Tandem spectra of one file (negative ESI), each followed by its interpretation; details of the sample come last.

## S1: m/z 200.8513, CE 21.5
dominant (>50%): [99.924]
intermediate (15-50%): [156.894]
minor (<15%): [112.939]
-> Reads as inorganic or metal-containing ion. This scan alone may not settle the call. (p = 0.78) The spectrum may be mixed. RT = 125 s

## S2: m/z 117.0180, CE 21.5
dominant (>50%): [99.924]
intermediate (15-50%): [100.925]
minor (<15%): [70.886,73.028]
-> Reads as inorganic or metal-containing ion. (p = 0.80) The spectrum may be mixed. RT = 125 s

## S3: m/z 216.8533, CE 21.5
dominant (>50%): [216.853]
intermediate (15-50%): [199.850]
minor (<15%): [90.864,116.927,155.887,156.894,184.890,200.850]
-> Reads as inorganic or metal-containing ion. (p = 0.80). RT = 126 s

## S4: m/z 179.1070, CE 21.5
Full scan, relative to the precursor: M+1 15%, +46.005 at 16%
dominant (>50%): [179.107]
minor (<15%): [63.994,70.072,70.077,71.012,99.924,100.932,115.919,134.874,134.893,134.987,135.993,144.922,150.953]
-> Reads as inorganic or metal-containing ion. This scan alone may not settle the call. (p = 0.78). RT = 126 s

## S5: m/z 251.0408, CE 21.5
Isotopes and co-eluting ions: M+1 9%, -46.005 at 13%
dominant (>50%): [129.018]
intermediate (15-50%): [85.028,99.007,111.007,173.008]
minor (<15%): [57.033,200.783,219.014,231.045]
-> Composition C8H11O9-; not identified further. RT = 126 s

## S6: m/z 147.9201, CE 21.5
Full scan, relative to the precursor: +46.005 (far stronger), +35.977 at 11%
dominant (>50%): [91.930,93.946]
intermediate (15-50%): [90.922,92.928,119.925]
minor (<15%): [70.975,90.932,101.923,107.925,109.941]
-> Reads as inorganic or metal-containing ion. (p = 0.80). RT = 126 s

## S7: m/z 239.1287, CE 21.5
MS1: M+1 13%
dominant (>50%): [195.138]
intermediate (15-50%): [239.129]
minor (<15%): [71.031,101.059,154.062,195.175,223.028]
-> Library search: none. Formula: undetermined. Neutral losses: CO2 to 195.138. RT = 126 s

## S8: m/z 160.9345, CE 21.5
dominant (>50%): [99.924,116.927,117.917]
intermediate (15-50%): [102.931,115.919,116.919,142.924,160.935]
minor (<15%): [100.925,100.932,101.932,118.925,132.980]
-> Reads as inorganic or metal-containing ion. (p = 0.80) The spectrum may be mixed. RT = 126 s

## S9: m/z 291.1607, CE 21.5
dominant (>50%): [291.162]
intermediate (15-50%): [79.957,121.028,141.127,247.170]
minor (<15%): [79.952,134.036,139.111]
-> Best ion formula, uncertain: C17H23O4-. This scan alone may not settle the call. The spectrum may be mixed. RT = 127 s

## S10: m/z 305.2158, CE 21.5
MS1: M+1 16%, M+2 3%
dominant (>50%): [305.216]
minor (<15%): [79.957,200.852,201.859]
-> Composition C16H33O3S-; not identified further. This scan alone may not settle the call. RT = 127 s

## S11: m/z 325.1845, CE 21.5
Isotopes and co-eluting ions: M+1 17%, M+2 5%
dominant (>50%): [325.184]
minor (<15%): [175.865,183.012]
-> Ion C18H29O3S-, likely [M-H]- of C18H30O3S; structure open. RT = 127 s

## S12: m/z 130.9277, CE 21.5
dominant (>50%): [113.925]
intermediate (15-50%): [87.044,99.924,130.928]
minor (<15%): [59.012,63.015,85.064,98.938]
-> Reads as inorganic or metal-containing ion. (p = 0.80). RT = 127 s

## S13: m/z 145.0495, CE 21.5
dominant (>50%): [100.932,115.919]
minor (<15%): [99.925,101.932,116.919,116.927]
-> Reads as inorganic or metal-containing ion. (p = 0.80) The spectrum may be mixed. RT = 127 s

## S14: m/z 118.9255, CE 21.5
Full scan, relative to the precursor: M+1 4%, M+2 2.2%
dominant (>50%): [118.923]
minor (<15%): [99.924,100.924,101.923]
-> Reads as inorganic or metal-containing ion. (p = 0.80). RT = 127 s

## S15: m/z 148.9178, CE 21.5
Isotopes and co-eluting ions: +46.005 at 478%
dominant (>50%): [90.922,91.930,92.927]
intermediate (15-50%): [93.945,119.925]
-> Reads as inorganic or metal-containing ion. (p = 0.80). RT = 128 s

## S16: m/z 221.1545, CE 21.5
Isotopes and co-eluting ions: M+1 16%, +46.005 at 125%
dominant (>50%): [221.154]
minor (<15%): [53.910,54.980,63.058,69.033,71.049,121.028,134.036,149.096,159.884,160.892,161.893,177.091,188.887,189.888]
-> Best ion formula, uncertain: C14H21O2-. This ion alone may not settle the call. RT = 128 s

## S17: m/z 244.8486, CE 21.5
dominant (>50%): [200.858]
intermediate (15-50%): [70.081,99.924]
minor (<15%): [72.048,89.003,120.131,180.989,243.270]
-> Reads as inorganic or metal-containing ion. This scan alone may not settle the call. (p = 0.78). RT = 128 s

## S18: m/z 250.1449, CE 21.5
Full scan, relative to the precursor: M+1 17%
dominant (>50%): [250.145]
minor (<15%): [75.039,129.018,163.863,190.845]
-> Reads as inorganic or metal-containing ion. This scan alone may not settle the call. (p = 0.78). RT = 128 s

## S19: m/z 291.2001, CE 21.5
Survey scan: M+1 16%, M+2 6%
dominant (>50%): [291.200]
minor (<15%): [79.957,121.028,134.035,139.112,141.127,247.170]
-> Best ion formula, uncertain: C15H31O3S-. RT = 129 s

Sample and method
Organism: Solanum lycopersicum
Mass spectrometer: Thermo Q Exactive Plus Orbitrap
Study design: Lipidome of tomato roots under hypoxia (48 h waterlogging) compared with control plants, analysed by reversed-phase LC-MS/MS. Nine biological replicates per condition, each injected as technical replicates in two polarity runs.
Method: C30 reversed phase, negative mode
Extract: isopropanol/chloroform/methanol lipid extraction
Material: roots
Strain: Moneymaker
Treatment: hypoxia (48 h waterlogging)
Data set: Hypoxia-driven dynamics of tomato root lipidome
